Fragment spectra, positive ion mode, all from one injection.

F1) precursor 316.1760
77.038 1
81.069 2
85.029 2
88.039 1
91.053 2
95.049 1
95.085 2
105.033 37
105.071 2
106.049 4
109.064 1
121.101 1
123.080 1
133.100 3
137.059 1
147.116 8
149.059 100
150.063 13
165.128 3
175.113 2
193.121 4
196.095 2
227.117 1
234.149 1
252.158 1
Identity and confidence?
Assigned ions: 149.059 C9H9O2+, 105.033 C7H5O+. Likely 2-[2-[2-(2-hydroxyethoxy)ethoxy]ethoxy]ethyl benzoate, O=C(OCCOCCOCCOCCO)c1ccccc1 (C15H22O6, [M+NH4]+). Observed at 4.5 min.
Candidates for C15H22O6 [M+NH4]+, with the chance of each: 2-[2-[2-(2-hydroxyethoxy)ethoxy]ethoxy]ethyl benzoate, O=C(OCCOCCOCCOCCO)c1ccccc1 0.77; other 0.23

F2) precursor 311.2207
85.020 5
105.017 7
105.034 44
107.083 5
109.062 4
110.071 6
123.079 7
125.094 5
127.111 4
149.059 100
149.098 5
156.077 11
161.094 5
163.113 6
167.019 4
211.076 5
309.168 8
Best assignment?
Assigned ions: 149.059 C9H9O2+, 105.034 C7H5O+, 105.017 C3H5O4+. Ion C18H31O4+, likely [M+H]+ of C18H30O4; structure open. Observed at 4.4 min.

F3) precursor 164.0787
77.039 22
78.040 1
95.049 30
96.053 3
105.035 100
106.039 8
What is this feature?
The ion is C10H11O2+. The selected precursor is its M+1 isotope peak. Observed at 4.5 min.

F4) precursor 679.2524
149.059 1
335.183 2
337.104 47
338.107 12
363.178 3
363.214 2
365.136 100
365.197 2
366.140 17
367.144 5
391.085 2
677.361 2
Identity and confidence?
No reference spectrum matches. Candidate ion formulas, none certain: C40H39O10+ (score 0.12, explains 96%). Observed at 4.4 min.

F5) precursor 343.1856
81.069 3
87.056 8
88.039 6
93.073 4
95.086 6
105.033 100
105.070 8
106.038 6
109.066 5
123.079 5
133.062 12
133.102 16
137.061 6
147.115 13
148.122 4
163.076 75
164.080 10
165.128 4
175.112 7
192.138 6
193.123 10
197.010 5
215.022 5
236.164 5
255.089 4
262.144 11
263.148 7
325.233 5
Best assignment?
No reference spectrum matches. Candidate ion formulas, none certain: C16H27N2O6+ (score 0.12, explains 97%). By mass alone: 88.039 C3H6NO2+, 87.056 C3H7N2O+. Observed at 4.4 min.

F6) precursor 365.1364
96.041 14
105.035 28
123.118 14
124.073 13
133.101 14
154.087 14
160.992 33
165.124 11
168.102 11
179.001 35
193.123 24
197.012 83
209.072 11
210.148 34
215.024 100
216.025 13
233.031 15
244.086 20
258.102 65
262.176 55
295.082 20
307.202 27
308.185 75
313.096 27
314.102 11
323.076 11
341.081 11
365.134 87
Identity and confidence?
Ion formula probably C20H22NaO5+. A better scan would help confirm this. Some main peaks are unassigned, so the spectrum may be mixed. Observed at 4.5 min.

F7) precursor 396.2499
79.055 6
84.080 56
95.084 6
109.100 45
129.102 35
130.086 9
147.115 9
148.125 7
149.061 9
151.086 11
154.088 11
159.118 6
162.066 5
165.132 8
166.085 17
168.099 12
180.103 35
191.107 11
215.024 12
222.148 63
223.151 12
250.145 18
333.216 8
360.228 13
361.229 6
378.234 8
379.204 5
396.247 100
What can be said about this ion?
Ion C20H34N3O5+, likely [M+H]+ of C20H33N3O5; structure open. Observed at 4.4 min.

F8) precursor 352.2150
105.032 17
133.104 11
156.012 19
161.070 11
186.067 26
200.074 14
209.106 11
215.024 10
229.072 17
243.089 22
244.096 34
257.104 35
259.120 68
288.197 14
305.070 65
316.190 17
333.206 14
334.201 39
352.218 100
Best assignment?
Ion formula probably C19H30NO5+. A better scan would help confirm this. Observed at 4.3 min.

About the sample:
Organism or sample type: Homo sapiens
Instrument: maXis
Preparation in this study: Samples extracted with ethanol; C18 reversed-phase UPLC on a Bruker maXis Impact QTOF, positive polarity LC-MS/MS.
Material: feces
Method: C18 RP-UPLC maXis Impact positive mode
Clinical group: healthy late preterm infant
